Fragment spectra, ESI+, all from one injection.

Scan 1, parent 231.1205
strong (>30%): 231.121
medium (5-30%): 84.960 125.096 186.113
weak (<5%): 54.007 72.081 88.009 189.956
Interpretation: Composition C9H20NaO5+; not identified further. Another ion of the same compound would help confirm this. tR 72 s.

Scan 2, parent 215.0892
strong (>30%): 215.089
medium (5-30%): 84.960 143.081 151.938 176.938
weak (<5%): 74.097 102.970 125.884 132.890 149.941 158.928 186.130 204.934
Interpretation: Likely inorganic or metal-containing ion. tR 69 s.

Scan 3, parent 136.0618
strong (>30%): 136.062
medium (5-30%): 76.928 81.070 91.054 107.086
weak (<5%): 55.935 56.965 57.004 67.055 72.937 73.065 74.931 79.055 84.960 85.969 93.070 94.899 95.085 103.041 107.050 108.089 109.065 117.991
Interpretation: Best ion formula, uncertain: C5H6N5+. This scan alone may not settle the call. tR 69 s.

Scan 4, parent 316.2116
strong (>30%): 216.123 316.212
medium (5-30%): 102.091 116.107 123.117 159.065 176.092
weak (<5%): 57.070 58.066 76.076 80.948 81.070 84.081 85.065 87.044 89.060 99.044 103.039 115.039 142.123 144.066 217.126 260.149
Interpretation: Tentatively COC(=O)CCC(=O)OCCN1C(C)(C)CC(O)CC1(C)C (C16H29NO5, [M+H]+). tR 79 s.
Ranked candidates for C16H29NO5 [M+H]+: COC(=O)CCC(=O)OCCN1C(C)(C)CC(O)CC1(C)C: 0.66; C=C(CC(=O)OC)OOCCN1C(C)(C)CC(O)CC1(C)C: 0.07; COC(=O)CCC(=O)OCCN1C(C)(C)CCC(O)C1(C)C: 0.03; not listed: 0.24
Peak formulas, by exact mass: m/z 58.066 C3H8N+; m/z 76.076 C3H10NO+; m/z 81.070 C6H9+; m/z 84.081 C5H10N+; m/z 85.065 C5H9O+; m/z 87.044 C4H7O2+; m/z 99.044 C5H7O2+; m/z 102.091 C5H12NO+; m/z 115.039 C5H7O3+; m/z 116.107 C6H14NO+; m/z 123.117 C9H15+; m/z 159.065 C7H11O4+; m/z 176.092 C7H14NO4+; m/z 216.123 C10H18NO4+; m/z 316.212 C16H30NO5+ precursor

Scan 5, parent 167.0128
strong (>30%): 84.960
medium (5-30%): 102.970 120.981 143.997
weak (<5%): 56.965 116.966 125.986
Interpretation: Likely inorganic or metal-containing ion. tR 73 s.

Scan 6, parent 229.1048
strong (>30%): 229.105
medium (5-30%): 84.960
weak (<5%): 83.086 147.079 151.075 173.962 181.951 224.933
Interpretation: Best ion formula, uncertain: C9H18NaO5+. Another ion of the same compound would help confirm this. tR 75 s.

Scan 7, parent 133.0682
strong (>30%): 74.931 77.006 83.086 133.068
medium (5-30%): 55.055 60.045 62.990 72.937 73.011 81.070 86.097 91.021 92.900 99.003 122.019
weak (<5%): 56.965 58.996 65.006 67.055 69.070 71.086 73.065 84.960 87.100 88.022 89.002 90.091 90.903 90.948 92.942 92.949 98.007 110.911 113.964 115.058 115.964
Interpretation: Neutral losses: C3H6 to 91.021, C4H8 to 77.006. By mass alone: 83.086 C6H11+, 71.086 C5H11+, 69.070 C5H9+, 55.055 C4H7+. tR 79 s.

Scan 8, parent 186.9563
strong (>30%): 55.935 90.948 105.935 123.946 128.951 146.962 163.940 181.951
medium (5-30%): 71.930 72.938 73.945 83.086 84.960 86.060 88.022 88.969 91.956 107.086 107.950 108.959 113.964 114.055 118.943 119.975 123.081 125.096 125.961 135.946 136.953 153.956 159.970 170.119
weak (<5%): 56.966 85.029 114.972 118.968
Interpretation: Likely inorganic or metal-containing ion. tR 78 s.

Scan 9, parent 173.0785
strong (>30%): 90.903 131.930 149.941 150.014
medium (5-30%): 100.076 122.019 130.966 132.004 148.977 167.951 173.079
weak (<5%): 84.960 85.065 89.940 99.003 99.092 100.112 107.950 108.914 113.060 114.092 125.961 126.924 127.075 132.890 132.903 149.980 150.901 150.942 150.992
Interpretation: Best ion formula, uncertain: C6H14NaO4+. This scan alone may not settle the call. Some main peaks are unassigned, so the spectrum may be mixed. tR 76 s.

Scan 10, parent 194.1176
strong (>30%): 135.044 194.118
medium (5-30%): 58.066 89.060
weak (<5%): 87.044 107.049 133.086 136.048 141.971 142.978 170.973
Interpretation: Ion C11H16NO2+, likely [M]+ of C11H16NO2; structure open. tR 70 s.
Ranked candidates for C11H16NO2 [M]+: (4-carboxyphenyl)methyl-trimethylazanium, C[N+](C)(C)Cc1ccc(C(=O)O)cc1: 0.57; (3-carboxyphenyl)methyl-trimethylazanium, C[N+](C)(C)Cc1cccc(C(=O)O)c1: 0.06; not listed: 0.37
Peak formulas, by exact mass: m/z 58.066 C3H8N+; m/z 107.049 C7H7O+ (C4H9NO lost); m/z 135.044 C8H7O2+ (C3H9N lost); m/z 194.118 C11H16NO2+ precursor

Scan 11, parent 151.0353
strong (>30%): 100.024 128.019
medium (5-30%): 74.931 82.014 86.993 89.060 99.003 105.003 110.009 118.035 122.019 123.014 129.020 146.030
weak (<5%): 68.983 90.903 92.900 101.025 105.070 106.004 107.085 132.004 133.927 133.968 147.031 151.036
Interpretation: Likely magnesium adduct ion: MgC5H7N2O2+. tR 72 s.

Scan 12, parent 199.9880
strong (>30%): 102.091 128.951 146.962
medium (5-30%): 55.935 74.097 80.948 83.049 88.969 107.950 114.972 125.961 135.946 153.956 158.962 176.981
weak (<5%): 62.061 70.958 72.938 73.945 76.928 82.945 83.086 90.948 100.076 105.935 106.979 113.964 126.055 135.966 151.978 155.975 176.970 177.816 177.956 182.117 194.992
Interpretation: Likely inorganic or metal-containing ion. tR 78 s.

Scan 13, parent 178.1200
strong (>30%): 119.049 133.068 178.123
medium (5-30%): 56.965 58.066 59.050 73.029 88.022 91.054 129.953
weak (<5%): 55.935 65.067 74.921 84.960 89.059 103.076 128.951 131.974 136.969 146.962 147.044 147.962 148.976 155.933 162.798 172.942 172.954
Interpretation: Ion C11H16NO+, likely [M+H]+ of C11H15NO; structure open. tR 75 s.
Peak formulas, by exact mass: m/z 58.066 C3H8N+; m/z 59.050 C3H7O+; m/z 91.054 C7H7+ (C4H9NO lost); m/z 119.049 C8H7O+ (C3H9N lost); m/z 178.123 C11H16NO+ precursor

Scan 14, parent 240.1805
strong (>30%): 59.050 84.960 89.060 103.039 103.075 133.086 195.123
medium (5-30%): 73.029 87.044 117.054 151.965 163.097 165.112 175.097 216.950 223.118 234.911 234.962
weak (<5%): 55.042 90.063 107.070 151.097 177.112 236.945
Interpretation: [M+NH4]+ of C10H22O5, probably Tetraglyme, COCCOCCOCCOCCOC. tR 72 s.
Ranked candidates for C10H22O5 [M+NH4]+: Tetraglyme, COCCOCCOCCOCCOC: 0.87; not listed: 0.13
Peak formulas, by exact mass: m/z 59.050 C3H7O+; m/z 73.029 C3H5O2+; m/z 87.044 C4H7O2+; m/z 89.060 C4H9O2+ from *COCCOC; m/z 103.039 C4H7O3+; m/z 103.075 C5H11O2+ from *CCOCCOC; m/z 117.054 C5H9O3+; m/z 151.097 C6H15O4+ (C4H11NO lost); m/z 163.097 C7H15O4+ from *OCCOCCOCCOC; m/z 165.112 C7H17O4+ from *OCCOCCOCCOC; m/z 177.112 C8H17O4+ from *COCCOCCOCCOC; m/z 195.123 C8H19O5+ (C2H7N lost)

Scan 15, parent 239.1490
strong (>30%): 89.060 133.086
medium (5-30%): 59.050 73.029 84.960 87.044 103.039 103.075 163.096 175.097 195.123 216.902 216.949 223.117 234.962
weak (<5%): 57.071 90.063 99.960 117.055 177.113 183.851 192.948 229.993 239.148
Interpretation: Tentatively pentaethylene glycol, OCCOCCOCCOCCOCCO (C10H22O6, [M+H]+). tR 69 s.
Ranked candidates for C10H22O6 [M+H]+: pentaethylene glycol, OCCOCCOCCOCCOCCO: 0.51; 2-[2-[2-(2,2-dimethoxyethoxy)ethoxy]ethoxy]ethanol, COC(COCCOCCOCCO)OC: 0.08; COCOCCOCCOCCOCCO (in silico): 0.04; not listed: 0.37
Peak formulas, by exact mass: m/z 59.050 C3H7O+; m/z 73.029 C3H5O2+; m/z 87.044 C4H7O2+; m/z 89.060 C4H9O2+; m/z 103.039 C4H7O3+; m/z 103.075 C5H11O2+; m/z 133.086 C6H13O3+; m/z 163.096 C7H15O4+ (C3H8O2 lost); m/z 175.097 C8H15O4+ (C2H8O2 lost); m/z 177.113 C8H17O4+ (C2H6O2 lost); m/z 195.123 C8H19O5+ (C2H4O lost); m/z 223.117 C9H19O6+ (CH4 lost); m/z 239.148 C10H23O6+ precursor

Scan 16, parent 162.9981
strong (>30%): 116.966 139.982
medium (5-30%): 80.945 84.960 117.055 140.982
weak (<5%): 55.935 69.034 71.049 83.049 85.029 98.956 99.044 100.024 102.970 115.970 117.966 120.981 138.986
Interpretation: Likely inorganic or metal-containing ion. tR 73 s.

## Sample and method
Source given for the study: environmental samples
MS platform: Q Exactive
Preparation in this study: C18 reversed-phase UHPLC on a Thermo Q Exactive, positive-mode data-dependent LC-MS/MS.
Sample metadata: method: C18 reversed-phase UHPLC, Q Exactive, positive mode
Data set: EMP 500 Metabolomics
Keywords: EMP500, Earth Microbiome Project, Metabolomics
